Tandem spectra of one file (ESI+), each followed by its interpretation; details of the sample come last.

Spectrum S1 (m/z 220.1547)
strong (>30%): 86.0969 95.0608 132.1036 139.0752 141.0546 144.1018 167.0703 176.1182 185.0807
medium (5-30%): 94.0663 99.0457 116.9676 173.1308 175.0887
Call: Best ion formula, uncertain: C10H22NO4+. A better scan would help confirm this. Much of the strong signal is not assigned to this ion. Retention 0.6 min.

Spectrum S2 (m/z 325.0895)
strong (>30%): 192.0766 325.0890 [precursor]
medium (5-30%): 85.0289 [C4H5O2+] 104.1072 150.0662 184.0732 [C9H12O4+•] 193.0804 194.0561 194.0946
weak (<5%): 110.0726 123.0456 136.0772 156.0787 176.0843
Call: Best ion formula, uncertain: C13H18NaO8+. Retention 0.6 min.

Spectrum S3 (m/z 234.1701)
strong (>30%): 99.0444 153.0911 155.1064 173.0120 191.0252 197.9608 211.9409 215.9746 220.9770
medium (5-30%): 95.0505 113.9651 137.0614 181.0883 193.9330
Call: Best ion formula, uncertain: C11H24NO4+. A better scan would help confirm this. Much of the strong signal is not assigned to this ion. Retention 0.6 min.

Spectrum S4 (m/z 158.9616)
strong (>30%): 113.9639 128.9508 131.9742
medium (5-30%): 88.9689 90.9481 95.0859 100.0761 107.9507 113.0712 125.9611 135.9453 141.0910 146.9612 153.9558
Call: Reads as inorganic or metal-containing ion. Retention 0.6 min.

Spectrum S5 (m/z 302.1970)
strong (>30%): 102.0917 [C5H12NO+] 302.1957 [precursor]
medium (5-30%): 81.0704 [C6H9+] 84.0820 86.0970 [C5H12N+] 103.0960 110.0727 123.0445 [C7H7O2+] 123.1169 [C9H15+] 145.0514 151.0389 [C8H7O3+] 157.1335 162.0780 202.1072 [C9H16NO4+]
Call: Best ion formula, uncertain: C15H28NO5+. Retention 0.6 min.
Possible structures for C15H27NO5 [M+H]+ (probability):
- CC1(C)CC(O)CC(C)(C)N1CCOC(=O)CCC(=O)O, p=41%
- CC1(C)CC(OC(=O)CCC(=O)O)CC(C)(C)N1CCO, p=8%
- not listed, p=51%

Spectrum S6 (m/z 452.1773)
strong (>30%): 85.0289 [C4H5O2+] 97.0289 [C5H5O2+] 115.0391 [C5H7O3+] 133.0498 [C5H9O4+] 141.0544 [C7H9O3+] 271.1183 [C13H19O6+] 272.1264 [C13H20O6+•]
medium (5-30%): 109.0287 [C6H5O2+] 123.0454 127.0403 139.0404 145.0511 165.0564 [C12H7N+•] 237.0788 [C15H11NO2+•]
Call: Tentatively COc1cc(OC2OC(COC3OCC(O)(CO)C3O)C(O)C(O)C2O)ccc1O or a related isomer (C18H26O12, [M+NH4]+). Retention 0.6 min.

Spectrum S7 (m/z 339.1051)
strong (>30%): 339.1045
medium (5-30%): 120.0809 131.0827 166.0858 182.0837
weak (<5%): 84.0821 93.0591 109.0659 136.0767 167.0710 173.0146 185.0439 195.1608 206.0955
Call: By mass alone: 167.0710 C9H11O3+, 120.0809 C8H10N+. Retention 0.6 min.

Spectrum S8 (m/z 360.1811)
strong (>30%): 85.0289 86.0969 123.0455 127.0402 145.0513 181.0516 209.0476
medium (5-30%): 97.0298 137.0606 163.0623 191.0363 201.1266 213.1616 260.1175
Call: By mass alone: 86.0969 C5H12N+, 85.0289 C4H5O2+. Retention 0.6 min.

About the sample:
Organism or sample type: Homo sapiens
Mass spectrometer: Q Exactive
Preparation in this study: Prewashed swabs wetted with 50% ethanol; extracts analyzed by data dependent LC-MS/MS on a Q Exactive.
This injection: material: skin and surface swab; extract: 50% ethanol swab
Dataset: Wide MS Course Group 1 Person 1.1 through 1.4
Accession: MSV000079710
